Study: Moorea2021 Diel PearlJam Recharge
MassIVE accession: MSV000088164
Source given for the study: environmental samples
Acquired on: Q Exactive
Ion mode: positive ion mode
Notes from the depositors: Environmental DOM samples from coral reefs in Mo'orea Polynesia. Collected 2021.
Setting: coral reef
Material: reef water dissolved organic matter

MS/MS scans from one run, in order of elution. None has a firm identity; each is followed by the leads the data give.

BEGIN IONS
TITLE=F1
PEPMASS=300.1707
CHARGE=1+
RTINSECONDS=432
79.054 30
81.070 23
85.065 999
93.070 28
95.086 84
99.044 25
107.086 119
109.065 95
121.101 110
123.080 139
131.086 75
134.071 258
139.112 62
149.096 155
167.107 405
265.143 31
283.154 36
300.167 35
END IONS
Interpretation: Tentative composition C17H22N3O2+. Confidence 0.77.
Assigned peaks: 85.065 = C5H9O+; 95.086 = C7H11+; 107.086 = C8H11+; 109.065 = C7H9O+; 121.101 = C9H13+; 123.080 = C8H11O+; 131.086 = C10H11+; 134.071 = C7H8N3+; 139.112 = C9H15O+; 149.096 = C10H13O+; 167.107 = C10H15O2+; 300.167 = precursor

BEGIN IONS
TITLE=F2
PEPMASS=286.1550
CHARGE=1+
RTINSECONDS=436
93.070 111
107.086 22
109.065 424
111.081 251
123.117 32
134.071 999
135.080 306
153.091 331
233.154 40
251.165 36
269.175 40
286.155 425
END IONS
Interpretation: Ion C16H20N3O2+, likely [M+H]+ of C16H19N3O2; structure open. Confidence 0.75.
Assigned peaks: 93.070 = C7H9+; 109.065 = C7H9O+; 111.081 = C7H11O+; 134.071 = C7H8N3+; 135.080 = C9H11O+; 153.091 = C9H13O2+; 286.155 = precursor

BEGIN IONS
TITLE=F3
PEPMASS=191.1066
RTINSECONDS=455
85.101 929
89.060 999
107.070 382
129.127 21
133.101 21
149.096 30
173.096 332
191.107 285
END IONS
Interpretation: Ion C12H15O2+, likely [M+H]+ of C12H14O2; structure open. Confidence 0.88.
Assigned peaks: 173.096 = C12H13O+ loss of H2O; 191.107 = precursor

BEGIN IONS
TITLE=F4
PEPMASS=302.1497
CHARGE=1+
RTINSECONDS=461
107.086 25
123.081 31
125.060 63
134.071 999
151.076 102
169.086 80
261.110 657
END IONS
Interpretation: Ion C16H20N3O3+, likely [M+H]+ of C16H19N3O3; structure open. Confidence 0.77.
Assigned peaks: 125.060 = C7H9O2+; 134.071 = C7H8N3+; 151.076 = C9H11O2+; 169.086 = C9H13O3+; 261.110 = C13H15N3O3+•

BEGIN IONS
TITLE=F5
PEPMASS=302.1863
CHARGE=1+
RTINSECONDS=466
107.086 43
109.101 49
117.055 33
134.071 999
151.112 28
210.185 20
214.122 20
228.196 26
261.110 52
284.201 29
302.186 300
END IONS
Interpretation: Ion C17H24N3O2+, likely [M+H]+ of C17H23N3O2; structure open. Confidence 0.78.
Assigned peaks: 107.086 = C8H11+; 109.101 = C8H13+; 134.071 = C7H8N3+; 302.186 = precursor

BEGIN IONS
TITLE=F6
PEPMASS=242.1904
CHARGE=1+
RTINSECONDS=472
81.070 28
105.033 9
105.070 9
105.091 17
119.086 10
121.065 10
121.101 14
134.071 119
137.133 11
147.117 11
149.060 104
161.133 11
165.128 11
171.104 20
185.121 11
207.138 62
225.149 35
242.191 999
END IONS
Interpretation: Small ions: 161.133 C12H17+, 147.117 C11H15+, 137.133 C10H17+, 121.101 C9H13+, 119.086 C9H11+, 105.070 C8H9+, 81.070 C6H9+.

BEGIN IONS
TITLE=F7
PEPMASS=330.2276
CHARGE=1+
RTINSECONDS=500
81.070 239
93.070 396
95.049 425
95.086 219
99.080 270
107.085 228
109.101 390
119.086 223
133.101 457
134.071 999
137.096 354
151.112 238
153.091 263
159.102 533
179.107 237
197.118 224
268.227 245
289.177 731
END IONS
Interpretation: The ion is C17H32NO5+. This scan alone may not settle the call. Confidence 0.97.
Assigned peaks: 81.070 = C6H9+; 93.070 = C7H9+; 95.049 = C6H7O+; 95.086 = C7H11+; 99.080 = C6H11O+; 107.085 = C8H11+; 109.101 = C8H13+; 119.086 = C9H11+; 133.101 = C10H13+; 137.096 = C9H13O+; 151.112 = C10H15O+; 153.091 = C9H13O2+; 159.102 = C8H15O3+; 179.107 = C11H15O2+; 197.118 = C11H17O3+; 268.227 = C16H30NO2+ loss of CH2O3

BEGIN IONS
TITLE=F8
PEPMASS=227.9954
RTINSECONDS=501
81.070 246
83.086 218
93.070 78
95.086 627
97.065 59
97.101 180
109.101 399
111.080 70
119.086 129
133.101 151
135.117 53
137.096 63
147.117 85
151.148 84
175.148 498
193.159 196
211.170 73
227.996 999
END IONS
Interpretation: Unassigned.

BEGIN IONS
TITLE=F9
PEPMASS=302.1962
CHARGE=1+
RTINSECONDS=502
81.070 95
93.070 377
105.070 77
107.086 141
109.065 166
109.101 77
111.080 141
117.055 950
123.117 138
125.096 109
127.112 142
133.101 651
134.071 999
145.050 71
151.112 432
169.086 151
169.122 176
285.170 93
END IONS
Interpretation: Ion C15H28NO5+, likely [M+NH4]+ of C15H24O5; structure open. Confidence 0.97.
Assigned peaks: 81.070 = C6H9+; 93.070 = C7H9+; 105.070 = C8H9+; 107.086 = C8H11+; 109.065 = C7H9O+; 109.101 = C8H13+; 111.080 = C7H11O+; 117.055 = C5H9O3+; 123.117 = C9H15+; 125.096 = C8H13O+; 127.112 = C8H15O+; 133.101 = C10H13+; 145.050 = C6H9O4+; 151.112 = C10H15O+; 169.086 = C9H13O3+; 169.122 = C10H17O2+; 285.170 = C15H25O5+ loss of NH3

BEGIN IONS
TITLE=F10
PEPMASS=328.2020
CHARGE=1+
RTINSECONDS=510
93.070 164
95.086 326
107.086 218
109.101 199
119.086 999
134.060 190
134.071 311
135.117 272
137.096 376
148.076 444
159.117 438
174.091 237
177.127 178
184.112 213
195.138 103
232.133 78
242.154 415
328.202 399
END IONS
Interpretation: Ion C19H26N3O2+, likely [M+H]+ of C19H25N3O2; structure open. Confidence 0.79.
Assigned peaks: 93.070 = C7H9+; 95.086 = C7H11+; 107.086 = C8H11+; 109.101 = C8H13+; 119.086 = C9H11+; 134.060 = C8H8NO+; 134.071 = C7H8N3+; 135.117 = C10H15+; 137.096 = C9H13O+; 148.076 = C9H10NO+; 159.117 = C12H15+; 174.091 = C11H12NO+; 177.127 = C12H17O+; 184.112 = C13H14N+; 195.138 = C12H19O2+; 232.133 = C14H18NO2+ loss of C5H8N2; 242.154 = C16H20NO+ loss of C3H6N2O; 328.202 = precursor

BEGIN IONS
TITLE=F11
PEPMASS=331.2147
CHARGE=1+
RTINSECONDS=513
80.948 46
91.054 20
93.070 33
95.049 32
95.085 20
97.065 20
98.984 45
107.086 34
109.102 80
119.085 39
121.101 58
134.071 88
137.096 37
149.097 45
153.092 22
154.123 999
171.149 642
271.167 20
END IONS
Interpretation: Small ions: 171.149 C9H19N2O+, 154.123 C9H16NO+, 134.071 C7H8N3+, 121.101 C9H13+, 109.102 C8H13+.

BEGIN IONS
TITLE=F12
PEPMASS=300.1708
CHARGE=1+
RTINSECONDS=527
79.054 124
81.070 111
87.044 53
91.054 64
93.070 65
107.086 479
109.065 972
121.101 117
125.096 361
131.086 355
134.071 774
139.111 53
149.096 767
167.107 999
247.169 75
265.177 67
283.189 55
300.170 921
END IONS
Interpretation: Tentative formulas, best first: C17H22N3O2+ (84% of fragment height). Top candidate: [M+H]+ of C17H21N3O2. Under C17H22N3O2+: fragment formulas: 167.107 C10H15O2+, 149.096 C10H13O+, 139.111 C9H15O+, 134.071 C7H8N3+, 131.086 C10H11+, 125.096 C8H13O+, 121.101 C9H13+, 109.065 C7H9O+, 107.086 C8H11+, 93.070 C7H9+, 91.054 C7H7+, 87.044 C4H7O2+, 81.070 C6H9+, 79.054 C6H7+.

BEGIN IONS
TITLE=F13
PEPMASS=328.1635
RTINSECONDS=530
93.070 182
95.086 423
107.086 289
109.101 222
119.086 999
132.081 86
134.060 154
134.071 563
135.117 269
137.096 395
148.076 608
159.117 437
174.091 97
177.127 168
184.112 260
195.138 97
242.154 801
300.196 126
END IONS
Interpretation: Tentative composition C16H23N3NaO3+. Another ion of the same compound would help confirm this. Confidence 0.72.
Assigned peaks: 93.070 = C7H9+; 95.086 = C7H11+; 107.086 = C8H11+; 109.101 = C8H13+; 119.086 = C9H11+; 132.081 = C9H10N+; 134.060 = C8H8NO+; 134.071 = C7H8N3+; 135.117 = C10H15+; 137.096 = C9H13O+; 148.076 = C9H10NO+; 159.117 = C12H15+; 174.091 = C11H12NO+; 177.127 = C12H17O+; 184.112 = C13H14N+; 195.138 = C12H19O2+; 242.154 = C16H20NO+ loss of H3N2NaO2

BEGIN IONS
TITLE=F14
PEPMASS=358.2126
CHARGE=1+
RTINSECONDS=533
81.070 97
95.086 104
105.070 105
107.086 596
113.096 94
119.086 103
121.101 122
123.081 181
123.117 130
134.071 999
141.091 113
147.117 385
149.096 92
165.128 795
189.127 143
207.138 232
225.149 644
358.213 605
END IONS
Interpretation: Ion C20H28N3O3+, likely [M+H]+ of C20H27N3O3; structure open. Confidence 0.84.
Assigned peaks: 81.070 = C6H9+; 95.086 = C7H11+; 105.070 = C8H9+; 107.086 = C8H11+; 113.096 = C7H13O+; 119.086 = C9H11+; 121.101 = C9H13+; 123.081 = C8H11O+; 123.117 = C9H15+; 134.071 = C7H8N3+; 141.091 = C8H13O2+; 147.117 = C11H15+; 149.096 = C10H13O+; 165.128 = C11H17O+; 189.127 = C13H17O+; 207.138 = C13H19O2+; 225.149 = C13H21O3+; 358.213 = precursor

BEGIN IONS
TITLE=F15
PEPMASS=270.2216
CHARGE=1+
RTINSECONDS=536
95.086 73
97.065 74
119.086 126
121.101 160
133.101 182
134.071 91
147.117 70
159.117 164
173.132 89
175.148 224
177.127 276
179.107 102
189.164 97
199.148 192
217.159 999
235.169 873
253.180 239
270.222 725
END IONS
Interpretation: Small ions: 173.132 C13H17+, 159.117 C12H15+, 147.117 C11H15+, 133.101 C10H13+, 121.101 C9H13+, 119.086 C9H11+, 95.086 C7H11+.
